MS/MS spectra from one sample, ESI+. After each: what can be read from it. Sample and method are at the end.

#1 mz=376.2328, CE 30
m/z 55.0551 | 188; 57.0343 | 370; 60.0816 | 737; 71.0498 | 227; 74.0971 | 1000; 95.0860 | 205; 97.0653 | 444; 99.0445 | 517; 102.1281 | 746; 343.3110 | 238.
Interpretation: Tentative composition C18H34NO7+. (p = 0.53) The spectrum may be mixed. Observed at 11.9 min.
Peak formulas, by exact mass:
- m/z 55.0551 C4H7+
- m/z 57.0343 C3H5O+
- m/z 60.0816 C3H10N+
- m/z 71.0498 C4H7O+
- m/z 74.0971 C4H12N+
- m/z 95.0860 C7H11+
- m/z 97.0653 C6H9O+
- m/z 99.0445 C5H7O2+
- m/z 102.1281 C6H16N+

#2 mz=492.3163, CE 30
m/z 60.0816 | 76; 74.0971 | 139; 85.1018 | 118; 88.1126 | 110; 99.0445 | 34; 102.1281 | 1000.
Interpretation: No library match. Candidate ion formulas, none certain: C24H46NO9+ (100% of fragment height). By mass alone: 102.1281 C6H16N+, 88.1126 C5H14N+, 85.1018 C6H13+, 74.0971 C4H12N+, 60.0816 C3H10N+. The spectrum may be mixed. Observed at 11.9 min.

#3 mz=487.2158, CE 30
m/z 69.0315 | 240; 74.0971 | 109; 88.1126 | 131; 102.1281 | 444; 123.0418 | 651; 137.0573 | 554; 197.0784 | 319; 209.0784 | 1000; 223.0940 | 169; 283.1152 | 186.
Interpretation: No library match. No confident formula. By mass alone: 102.1281 C6H16N+, 88.1126 C5H14N+, 74.0971 C4H12N+. Observed at 11.9 min.

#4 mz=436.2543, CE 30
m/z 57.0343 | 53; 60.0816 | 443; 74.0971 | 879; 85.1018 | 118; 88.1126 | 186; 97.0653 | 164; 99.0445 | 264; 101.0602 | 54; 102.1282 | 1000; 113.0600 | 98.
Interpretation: Tentative composition C20H38NO9+. This spectrum alone may not be enough to confirm it. (p = 0.66). Observed at 11.9 min.
Peak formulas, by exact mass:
- m/z 57.0343 C3H5O+
- m/z 85.1018 C6H13+
- m/z 97.0653 C6H9O+
- m/z 99.0445 C5H7O2+
- m/z 101.0602 C5H9O2+
- m/z 113.0600 C6H9O2+

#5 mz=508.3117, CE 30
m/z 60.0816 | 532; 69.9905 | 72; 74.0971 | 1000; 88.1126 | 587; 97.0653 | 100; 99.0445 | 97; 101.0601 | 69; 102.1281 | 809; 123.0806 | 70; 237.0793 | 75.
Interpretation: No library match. Candidate ion formulas, none certain: C24H46NO10+ (90% of fragment height). Assuming C24H46NO10+: peaks explained: 123.0806 C8H11O+, 101.0601 C5H9O2+, 99.0445 C5H7O2+, 97.0653 C6H9O+. Observed at 12.0 min.

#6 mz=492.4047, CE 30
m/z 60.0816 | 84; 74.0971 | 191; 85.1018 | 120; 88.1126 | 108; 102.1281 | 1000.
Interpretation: Tentative composition C30H54NO4+. (p = 0.81) The spectrum may be mixed. Observed at 12.0 min.
Peak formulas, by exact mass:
- m/z 85.1018 C6H13+

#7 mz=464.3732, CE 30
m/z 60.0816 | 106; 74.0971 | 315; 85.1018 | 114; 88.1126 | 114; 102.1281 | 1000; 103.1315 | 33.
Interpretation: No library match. Candidate ion formulas, none certain: C28H50NO4+ (88% of fragment height). Assuming C28H50NO4+: peaks explained: 102.1281 C6H16N+, 88.1126 C5H14N+, 85.1018 C6H13+, 74.0971 C4H12N+, 60.0816 C3H10N+. The spectrum may be mixed. Observed at 12.0 min.

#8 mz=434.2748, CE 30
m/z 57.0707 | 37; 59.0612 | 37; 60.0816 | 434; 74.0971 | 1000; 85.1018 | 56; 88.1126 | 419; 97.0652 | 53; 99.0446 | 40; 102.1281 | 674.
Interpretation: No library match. Candidate ion formulas, none certain: C21H40NO8+ (93% of fragment height). Assuming C21H40NO8+: fragment formulas: 97.0652 C6H9O+, 85.1018 C6H13+. Observed at 12.1 min.

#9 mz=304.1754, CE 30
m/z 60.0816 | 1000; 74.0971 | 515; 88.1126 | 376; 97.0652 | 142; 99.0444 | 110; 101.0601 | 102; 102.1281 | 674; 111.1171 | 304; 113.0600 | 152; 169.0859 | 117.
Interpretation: Tentative composition C14H26NO6+. (p = 0.78) The spectrum may be mixed. Observed at 12.1 min.
Peak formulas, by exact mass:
- m/z 97.0652 C6H9O+
- m/z 99.0444 C5H7O2+
- m/z 101.0601 C5H9O2+
- m/z 111.1171 C8H15+ (C6H11NO6 lost)
- m/z 113.0600 C6H9O2+ (C8H17NO4 lost)
- m/z 169.0859 C9H13O3+ (C5H13NO3 lost)

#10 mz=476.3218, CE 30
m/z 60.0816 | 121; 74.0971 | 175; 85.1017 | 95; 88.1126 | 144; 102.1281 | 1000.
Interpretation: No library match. Candidate ion formulas, none certain: C24H46NO8+ (96% of fragment height). Assuming C24H46NO8+: assigned ions: 102.1281 C6H16N+, 88.1126 C5H14N+, 85.1017 C6H13+, 74.0971 C4H12N+, 60.0816 C3H10N+. Observed at 12.1 min.

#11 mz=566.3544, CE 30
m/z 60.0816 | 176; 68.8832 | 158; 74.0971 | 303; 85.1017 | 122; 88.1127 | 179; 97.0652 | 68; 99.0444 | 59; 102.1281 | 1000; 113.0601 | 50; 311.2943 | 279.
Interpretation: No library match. Candidate ion formulas, none certain: C27H52NO11+ (86% of fragment height). Assuming C27H52NO11+: assigned ions: 311.2943 C20H39O2+, 113.0601 C6H9O2+, 99.0444 C5H7O2+, 97.0652 C6H9O+, 85.1017 C6H13+. Observed at 12.2 min.

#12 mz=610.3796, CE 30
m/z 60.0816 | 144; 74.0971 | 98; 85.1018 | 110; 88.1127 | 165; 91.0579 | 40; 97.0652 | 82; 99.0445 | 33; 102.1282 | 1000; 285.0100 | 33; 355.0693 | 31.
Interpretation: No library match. Candidate ion formulas, none certain: C29H56NO12+ (69% of fragment height). Assuming C29H56NO12+: main product ions: 97.0652 C6H9O+, 85.1018 C6H13+. Observed at 12.2 min.

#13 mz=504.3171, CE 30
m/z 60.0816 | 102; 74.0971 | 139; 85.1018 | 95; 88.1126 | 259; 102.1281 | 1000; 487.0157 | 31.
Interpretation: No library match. Candidate ion formulas, none certain: C25H46NO9+ (91% of fragment height). By mass alone: 102.1281 C6H16N+, 88.1126 C5H14N+, 85.1018 C6H13+, 74.0971 C4H12N+, 60.0816 C3H10N+. The spectrum may be mixed. Observed at 12.2 min.

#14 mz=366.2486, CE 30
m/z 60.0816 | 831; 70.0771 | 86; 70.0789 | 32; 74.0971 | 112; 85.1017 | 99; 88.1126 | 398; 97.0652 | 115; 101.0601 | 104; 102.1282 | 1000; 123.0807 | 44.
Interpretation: Tentative composition C17H36NO7+. (p = 0.79). Observed at 12.3 min.
Peak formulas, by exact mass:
- m/z 85.1017 C6H13+
- m/z 97.0652 C6H9O+
- m/z 101.0601 C5H9O2+
- m/z 123.0807 C8H11O+

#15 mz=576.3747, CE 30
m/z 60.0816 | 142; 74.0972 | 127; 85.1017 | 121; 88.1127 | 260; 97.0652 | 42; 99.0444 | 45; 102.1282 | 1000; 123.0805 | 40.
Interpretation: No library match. Candidate ion formulas, none certain: C29H54NO10+ (90% of fragment height). Assuming C29H54NO10+: assigned ions: 123.0805 C8H11O+, 99.0444 C5H7O2+, 97.0652 C6H9O+, 85.1017 C6H13+. Observed at 12.3 min.

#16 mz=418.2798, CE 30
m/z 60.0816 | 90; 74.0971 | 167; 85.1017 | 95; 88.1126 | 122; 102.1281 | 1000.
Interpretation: Tentative composition C21H40NO7+. This spectrum alone may not be enough to confirm it. (p = 0.59). Observed at 12.3 min.
Peak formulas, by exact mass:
- m/z 85.1017 C6H13+

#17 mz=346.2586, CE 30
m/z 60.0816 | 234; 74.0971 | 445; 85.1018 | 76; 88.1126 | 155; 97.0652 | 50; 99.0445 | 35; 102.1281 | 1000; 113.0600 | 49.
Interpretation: Tentative composition C18H36NO5+. (p = 0.80) The spectrum may be mixed. Observed at 12.3 min.
Peak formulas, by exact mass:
- m/z 60.0816 C3H10N+
- m/z 74.0971 C4H12N+
- m/z 85.1018 C6H13+
- m/z 88.1126 C5H14N+
- m/z 97.0652 C6H9O+
- m/z 102.1281 C6H16N+
- m/z 113.0600 C6H9O2+

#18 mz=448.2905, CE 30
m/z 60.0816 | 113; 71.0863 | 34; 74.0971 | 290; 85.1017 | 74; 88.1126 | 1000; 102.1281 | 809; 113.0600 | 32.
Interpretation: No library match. Candidate ion formulas, none certain: C22H42NO8+ (91% of fragment height). By mass alone: 102.1281 C6H16N+, 88.1126 C5H14N+, 85.1017 C6H13+, 74.0971 C4H12N+, 60.0816 C3H10N+. Observed at 12.3 min.

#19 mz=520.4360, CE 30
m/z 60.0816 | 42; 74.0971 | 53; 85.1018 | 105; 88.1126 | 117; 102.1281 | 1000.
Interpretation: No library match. Candidate ion formulas, none certain: C32H58NO4+ (100% of fragment height). Assuming C32H58NO4+: fragment formulas: 102.1281 C6H16N+, 88.1126 C5H14N+, 85.1018 C6H13+, 74.0971 C4H12N+, 60.0816 C3H10N+. The spectrum may be mixed. Observed at 12.3 min.

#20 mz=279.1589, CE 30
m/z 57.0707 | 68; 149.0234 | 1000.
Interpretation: Ion C16H23O4+, likely [M+H]+ of C16H22O4; structure open. Likely class: Benzene and substituted derivatives. (p = 0.99). Observed at 12.6 min.
Peak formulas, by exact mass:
- m/z 57.0707 C4H9+
- m/z 149.0234 C8H5O3+ (C8H18O lost)
Possible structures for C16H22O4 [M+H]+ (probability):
- Dibutyl phthalate, CCCCOC(=O)c1ccccc1C(=O)OCCCC (0.30)
- Diisobutyl phthalate, CC(C)COC(=O)c1ccccc1C(=O)OCC(C)C (0.11)
- none of these (0.59)

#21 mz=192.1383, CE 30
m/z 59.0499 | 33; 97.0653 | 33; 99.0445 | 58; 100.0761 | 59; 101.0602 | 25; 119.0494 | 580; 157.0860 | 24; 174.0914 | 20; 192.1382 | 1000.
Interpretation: [M+H]+ of C12H17NO, probably DEET, CCN(CC)C(=O)c1cccc(C)c1. Likely class: Benzene and substituted derivatives. (p = 0.76). Observed at 12.6 min.
Peak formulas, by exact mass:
- m/z 59.0499 C3H7O+ (C9H11N lost)
- m/z 97.0653 C6H9O+ (C6H9N lost)
- m/z 100.0761 C5H10NO+ (*C(=O)N(CC)CC)
- m/z 119.0494 C8H7O+ (*C(=O)c1cccc(C)c1)
- m/z 192.1382 precursor
Possible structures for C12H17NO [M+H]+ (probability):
- DEET, CCN(CC)C(=O)c1cccc(C)c1 (0.76)
- N,N-diethyl-4-methylbenzamide, CCN(CC)C(=O)c1ccc(C)cc1 (0.04)
- none of these (0.20)

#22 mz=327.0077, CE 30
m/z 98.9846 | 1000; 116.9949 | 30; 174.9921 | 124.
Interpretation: Tentative composition C9H19Cl3O4P+. Observed at 12.6 min.

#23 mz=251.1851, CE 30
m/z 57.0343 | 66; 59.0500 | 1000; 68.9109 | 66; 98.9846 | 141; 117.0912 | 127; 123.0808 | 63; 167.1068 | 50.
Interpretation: [M+H]+ of C12H26O5; a weak lead is Tetrapropylene glycol, CC(O)COC(C)COC(C)COC(C)CO or something close to it. Likely class: Organooxygen compounds. (p = 0.51). Observed at 12.8 min.
Peak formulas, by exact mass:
- m/z 57.0343 C3H5O+ (C9H22O4 lost)
- m/z 59.0500 C3H7O+ (C9H20O4 lost)
- m/z 117.0912 C6H13O2+ (C6H14O3 lost)
- m/z 123.0808 C8H11O+ (C4H16O4 lost)
- m/z 167.1068 C10H15O2+ (C2H12O3 lost)
Possible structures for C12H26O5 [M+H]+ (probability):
- Tetrapropylene glycol, CC(O)COC(C)COC(C)COC(C)CO (0.32)
- CC(O)COCC(C)OC(C)COCC(C)O (0.07)
- 1-[2-[2-(2-hydroxypropoxy)propoxy]propoxy]propan-2-ol, CC(O)COCC(C)OCC(C)OCC(C)O (0.06)
- 3-[3-[3-(3-hydroxypropoxy)propoxy]propoxy]propan-1-ol, OCCCOCCCOCCCOCCCO (0.04)
- none of these (0.51)

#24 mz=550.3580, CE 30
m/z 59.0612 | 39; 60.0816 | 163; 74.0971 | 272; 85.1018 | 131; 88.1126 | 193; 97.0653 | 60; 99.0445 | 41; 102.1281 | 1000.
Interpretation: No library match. Candidate ion formulas, none certain: C27H52NO10+ (95% of fragment height). Assuming C27H52NO10+: fragments: 99.0445 C5H7O2+, 97.0653 C6H9O+, 85.1018 C6H13+. Observed at 12.8 min.

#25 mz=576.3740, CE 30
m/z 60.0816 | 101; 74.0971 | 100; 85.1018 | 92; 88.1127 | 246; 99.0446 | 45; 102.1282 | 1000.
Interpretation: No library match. Candidate ion formulas, none certain: C29H54NO10+ (95% of fragment height). Assuming C29H54NO10+: main product ions: 99.0446 C5H7O2+, 85.1018 C6H13+. Observed at 12.8 min.

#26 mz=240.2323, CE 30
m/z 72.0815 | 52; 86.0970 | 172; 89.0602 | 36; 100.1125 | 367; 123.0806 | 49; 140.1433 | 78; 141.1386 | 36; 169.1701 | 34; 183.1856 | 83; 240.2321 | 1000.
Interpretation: Ion C15H30NO+, likely [M+H]+ of C15H29NO; structure open. (p = 0.75). Observed at 12.9 min.
Peak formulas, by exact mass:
- m/z 72.0815 C4H10N+ (C11H20O lost)
- m/z 86.0970 C5H12N+ (C10H18O lost)
- m/z 100.1125 C6H14N+ (C9H16O lost)
- m/z 123.0806 C8H11O+ (C7H19N lost)
- m/z 140.1433 C9H18N+ (C6H12O lost)
- m/z 240.2321 precursor

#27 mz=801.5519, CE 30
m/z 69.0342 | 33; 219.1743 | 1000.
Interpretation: [M+NH4]+ of C48H69N3O6; best candidate, uncertain: Irganox 3114, CC(C)(C)c1cc(Cn2c(=O)n(Cc3cc(C(C)(C)C)c(O)c(C(C)(C)C)c3)c(=O)n(Cc3cc(C(C)(C)C)c(O)c(C(C)(C)C)c3)c2=O)cc(C(C)(C)C)c1O. (p = 0.53). Observed at 12.9 min.
Peak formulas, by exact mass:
- m/z 219.1743 C15H23O+
Possible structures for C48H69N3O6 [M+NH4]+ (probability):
- Irganox 3114, CC(C)(C)c1cc(Cn2c(=O)n(Cc3cc(C(C)(C)C)c(O)c(C(C)(C)C)c3)c(=O)n(Cc3cc(C(C)(C)C)c(O)c(C(C)(C)C)c3)c2=O)cc(C(C)(C)C)c1O (0.53)
- none of these (0.47)

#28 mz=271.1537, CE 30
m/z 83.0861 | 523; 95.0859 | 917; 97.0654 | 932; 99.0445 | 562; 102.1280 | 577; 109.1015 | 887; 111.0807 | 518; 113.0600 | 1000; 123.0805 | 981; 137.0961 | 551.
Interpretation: Ion C14H23O5+, likely [M+H]+ of C14H22O5; structure open. (p = 0.75). Observed at 13.0 min.
Peak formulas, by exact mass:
- m/z 83.0861 C6H11+ (C8H12O5 lost)
- m/z 95.0859 C7H11+ (C7H12O5 lost)
- m/z 97.0654 C6H9O+ (C8H14O4 lost)
- m/z 99.0445 C5H7O2+ (C9H16O3 lost)
- m/z 109.1015 C8H13+ (C6H10O5 lost)
- m/z 111.0807 C7H11O+ (C7H12O4 lost)
- m/z 113.0600 C6H9O2+ (C8H14O3 lost)
- m/z 123.0805 C8H11O+ (C6H12O4 lost)
- m/z 137.0961 C9H13O+ (C5H10O4 lost)

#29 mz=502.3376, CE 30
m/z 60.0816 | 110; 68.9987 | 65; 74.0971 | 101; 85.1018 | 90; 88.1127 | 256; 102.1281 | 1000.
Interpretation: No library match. Candidate ion formulas, none certain: C26H48NO8+ (87% of fragment height). Assuming C26H48NO8+: fragment formulas: 102.1281 C6H16N+, 88.1127 C5H14N+, 85.1018 C6H13+, 74.0971 C4H12N+, 60.0816 C3H10N+. Observed at 13.0 min.

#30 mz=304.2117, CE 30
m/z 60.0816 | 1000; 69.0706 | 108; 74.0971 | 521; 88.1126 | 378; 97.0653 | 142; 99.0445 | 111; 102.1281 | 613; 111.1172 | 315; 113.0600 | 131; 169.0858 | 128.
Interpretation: Tentative composition C15H30NO5+. This spectrum alone may not be enough to confirm it. (p = 0.76). Observed at 13.1 min.
Peak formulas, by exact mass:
- m/z 69.0706 C5H9+
- m/z 97.0653 C6H9O+
- m/z 99.0445 C5H7O2+
- m/z 111.1172 C8H15+ (C7H15NO5 lost)
- m/z 113.0600 C6H9O2+ (C9H21NO3 lost)

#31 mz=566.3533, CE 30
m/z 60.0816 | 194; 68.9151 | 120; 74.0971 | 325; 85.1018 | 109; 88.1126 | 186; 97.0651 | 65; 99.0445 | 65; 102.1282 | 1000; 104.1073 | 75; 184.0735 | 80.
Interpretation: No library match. Candidate ion formulas, none certain: C27H52NO11+ (80% of fragment height). Assuming C27H52NO11+: assigned ions: 99.0445 C5H7O2+, 97.0651 C6H9O+, 85.1018 C6H13+. Observed at 13.1 min.

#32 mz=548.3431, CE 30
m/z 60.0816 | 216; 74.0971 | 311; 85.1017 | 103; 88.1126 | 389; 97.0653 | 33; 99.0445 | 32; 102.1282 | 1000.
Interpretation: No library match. Candidate ion formulas, none certain: C27H50NO10+ (82% of fragment height). By mass alone: 102.1282 C6H16N+, 88.1126 C5H14N+, 85.1017 C6H13+, 74.0971 C4H12N+, 60.0816 C3H10N+. Observed at 13.1 min.

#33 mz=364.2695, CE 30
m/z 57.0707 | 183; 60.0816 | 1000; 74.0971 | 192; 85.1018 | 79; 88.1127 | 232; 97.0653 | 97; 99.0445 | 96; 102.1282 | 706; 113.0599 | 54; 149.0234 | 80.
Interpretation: Tentative composition C18H38NO6+. (p = 0.88) The spectrum may be mixed. Observed at 13.1 min.
Peak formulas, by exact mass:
- m/z 57.0707 C4H9+
- m/z 85.1018 C6H13+
- m/z 97.0653 C6H9O+
- m/z 99.0445 C5H7O2+
- m/z 113.0599 C6H9O2+

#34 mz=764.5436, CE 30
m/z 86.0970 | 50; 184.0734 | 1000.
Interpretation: Tentative composition C40H79NO10P+. Likely class: Glycerophospholipids. (p = 0.59). Observed at 13.2 min.
Peak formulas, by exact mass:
- m/z 86.0970 C5H12N+
- m/z 184.0734 C5H15NO4P+

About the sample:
Source: Homo sapiens
Instrument: Thermo Q Exactive Orbitrap
Material: pancreatic cancer cells
Strain: MiaPaCa-2
Extract: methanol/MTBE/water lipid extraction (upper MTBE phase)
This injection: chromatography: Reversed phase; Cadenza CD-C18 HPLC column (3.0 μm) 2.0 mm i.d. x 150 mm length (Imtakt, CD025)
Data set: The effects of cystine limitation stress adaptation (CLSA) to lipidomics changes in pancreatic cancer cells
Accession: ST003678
